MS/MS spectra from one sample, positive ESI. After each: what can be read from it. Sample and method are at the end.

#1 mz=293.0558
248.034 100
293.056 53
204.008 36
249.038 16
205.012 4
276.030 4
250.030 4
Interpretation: Likely 3-(Cystein-S-yl)paracetamol, CC(=O)Nc1ccc(O)c(SCC(N)C(=O)O)c1 (C11H14N2O4S, [M+Na]+). Retention time: 0.5 min.
Peak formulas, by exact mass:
m/z 204.008 C8H7NNaO2S+
m/z 248.034 C10H11NNaO3S+
m/z 276.030 C11H11NNaO4S+
m/z 293.056 precursor
Chance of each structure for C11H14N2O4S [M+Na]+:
3-(Cystein-S-yl)paracetamol, CC(=O)Nc1ccc(O)c(SCC(N)C(=O)O)c1 (73%)
other (27%)

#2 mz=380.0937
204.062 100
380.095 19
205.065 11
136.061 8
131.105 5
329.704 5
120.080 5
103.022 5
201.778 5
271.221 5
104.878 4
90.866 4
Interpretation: Likely formula C15H19NO9 ([M+Na]+, ion C15H19NNaO9+). This scan alone may not settle the call. Retention time: 0.5 min.
Peak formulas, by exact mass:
m/z 120.080 C8H10N+
m/z 204.062 C9H11NNaO3+
m/z 380.095 precursor

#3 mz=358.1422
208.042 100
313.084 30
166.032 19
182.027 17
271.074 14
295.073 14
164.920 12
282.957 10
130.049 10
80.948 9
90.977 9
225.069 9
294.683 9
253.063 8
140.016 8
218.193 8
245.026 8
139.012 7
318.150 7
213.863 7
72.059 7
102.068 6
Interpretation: Ion formula probably C15H24N3O5S+. Retention time: 1.9 min.
Peak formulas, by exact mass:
m/z 130.049 C5H8NO3+
m/z 140.016 C6H6NOS+
m/z 166.032 C8H8NOS+
m/z 182.027 C8H8NO2S+
m/z 208.042 C10H10NO2S+
m/z 225.069 C10H13N2O2S+
m/z 253.063 C11H13N2O3S+
m/z 271.074 C11H15N2O4S+
m/z 313.084 C13H17N2O5S+
Chance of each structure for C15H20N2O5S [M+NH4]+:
CCOC(=O)C(CSc1cc(NC(C)=O)ccc1O)NC(C)=O (in silico) (11%)
other (89%)

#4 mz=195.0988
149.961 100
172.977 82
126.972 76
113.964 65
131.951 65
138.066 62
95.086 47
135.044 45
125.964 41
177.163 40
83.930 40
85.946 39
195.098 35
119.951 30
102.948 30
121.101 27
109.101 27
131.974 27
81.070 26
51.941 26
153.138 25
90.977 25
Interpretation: Ion formula C9H16NaO3+; adduct and structure open. This ion alone may not settle the call. Some main peaks are unassigned, so the spectrum may be mixed. Retention time: 3.0 min.

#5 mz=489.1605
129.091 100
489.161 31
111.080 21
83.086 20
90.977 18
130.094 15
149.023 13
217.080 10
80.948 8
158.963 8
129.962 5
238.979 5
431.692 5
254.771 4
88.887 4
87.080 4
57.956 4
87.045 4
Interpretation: Small ions: 129.091 C7H13O2+, 111.080 C7H11O+, 83.086 C6H11+. No confident formula. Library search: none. Retention time: 3.2 min.

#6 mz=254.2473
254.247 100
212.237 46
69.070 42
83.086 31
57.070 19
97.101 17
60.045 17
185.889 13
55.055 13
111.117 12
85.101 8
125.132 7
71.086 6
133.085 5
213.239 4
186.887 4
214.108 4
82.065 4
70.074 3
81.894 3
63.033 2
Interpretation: Likely formula C16H31NO ([M+H]+, ion C16H32NO+). Retention time: 8.2 min.
Peak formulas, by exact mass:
m/z 55.055 C4H7+
m/z 57.070 C4H9+
m/z 60.045 C2H6NO+
m/z 69.070 C5H9+
m/z 71.086 C5H11+
m/z 82.065 C5H8N+
m/z 83.086 C6H11+
m/z 85.101 C6H13+
m/z 97.101 C7H13+
m/z 111.117 C8H15+
m/z 125.132 C9H17+
m/z 212.237 C14H30N+
m/z 254.247 precursor

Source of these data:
Source: Homo sapiens
Mass spectrometer: Q Exactive
Run details: material: blood plasma
Study: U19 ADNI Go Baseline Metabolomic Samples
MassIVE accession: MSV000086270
